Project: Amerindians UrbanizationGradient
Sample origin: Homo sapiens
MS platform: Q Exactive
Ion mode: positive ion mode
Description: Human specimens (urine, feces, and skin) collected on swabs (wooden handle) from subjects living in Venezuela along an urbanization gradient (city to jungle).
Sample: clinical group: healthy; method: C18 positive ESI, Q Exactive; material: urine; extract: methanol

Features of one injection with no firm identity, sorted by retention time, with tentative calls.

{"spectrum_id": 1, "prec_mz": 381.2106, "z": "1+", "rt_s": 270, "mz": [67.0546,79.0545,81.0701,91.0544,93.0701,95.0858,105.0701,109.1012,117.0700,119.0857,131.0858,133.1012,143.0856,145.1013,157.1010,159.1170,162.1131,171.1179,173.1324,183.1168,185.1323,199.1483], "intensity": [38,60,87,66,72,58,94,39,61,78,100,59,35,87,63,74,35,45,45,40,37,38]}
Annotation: By mass alone: 173.1324 C13H17+, 171.1179 C13H15+, 162.1131 C7H16NO3+, 159.1170 C12H15+, 157.1010 C12H13+, 145.1013 C11H13+, 143.0856 C11H11+, 133.1012 C10H13+, 131.0858 C10H11+, 119.0857 C9H11+, 117.0700 C9H9+, 109.1012 C8H13+, 105.0701 C8H9+, 95.0858 C7H11+, 93.0701 C7H9+, 91.0544 C7H7+, 81.0701 C6H9+, 79.0545 C6H7+, 67.0546 C5H7+. Commonly read as 91.0544 (benzyl or tropylium), though other structures fit. Tentative formulas, best first: C17H33O9+, score 0.40. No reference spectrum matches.

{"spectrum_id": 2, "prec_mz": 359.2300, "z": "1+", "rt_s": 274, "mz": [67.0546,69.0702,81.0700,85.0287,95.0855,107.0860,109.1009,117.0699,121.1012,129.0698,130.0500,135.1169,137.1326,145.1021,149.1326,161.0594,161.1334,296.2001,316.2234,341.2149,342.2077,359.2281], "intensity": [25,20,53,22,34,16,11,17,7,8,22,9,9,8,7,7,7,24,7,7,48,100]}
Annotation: Losses from the precursor: HNCO to 316.2234. By mass alone: 161.1334 C12H17+, 149.1326 C11H17+, 145.1021 C11H13+, 137.1326 C10H17+, 135.1169 C10H15+, 130.0500 C5H8NO3+, 129.0698 C10H9+, 121.1012 C9H13+, 117.0699 C9H9+, 109.1009 C8H13+, 107.0860 C8H11+, 95.0855 C7H11+, 85.0287 C4H5O2+, 81.0700 C6H9+, 69.0702 C5H9+, 67.0546 C5H7+. No confident formula. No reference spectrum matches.

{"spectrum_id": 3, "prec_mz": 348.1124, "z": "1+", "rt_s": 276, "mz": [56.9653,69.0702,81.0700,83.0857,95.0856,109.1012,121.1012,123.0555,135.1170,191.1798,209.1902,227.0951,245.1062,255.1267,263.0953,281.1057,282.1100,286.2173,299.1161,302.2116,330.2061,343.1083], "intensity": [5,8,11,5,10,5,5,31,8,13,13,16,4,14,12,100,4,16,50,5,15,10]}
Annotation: By mass alone: 135.1170 C10H15+, 123.0555 C6H7N2O+, 95.0856 C7H11+, 83.0857 C6H11+, 81.0700 C6H9+, 69.0702 C5H9+. No confident formula. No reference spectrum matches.
